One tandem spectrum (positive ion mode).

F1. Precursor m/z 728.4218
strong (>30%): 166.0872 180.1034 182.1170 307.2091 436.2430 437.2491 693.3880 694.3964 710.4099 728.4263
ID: Formula candidates: C35H63NNaO13+ 0.09. Losses from the precursor: H2O to 710.4099, H2O + NH3 to 693.3880. Observed at 4.0 min.

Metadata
Source: Homo sapiens
Mass spectrometer: impact
Time: day 0
Clinical group: healthy
Method: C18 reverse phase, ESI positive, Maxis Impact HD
Extract: ethanol-water (9:1)
Material: feces
Data set: Malawi Legume Study
Accession: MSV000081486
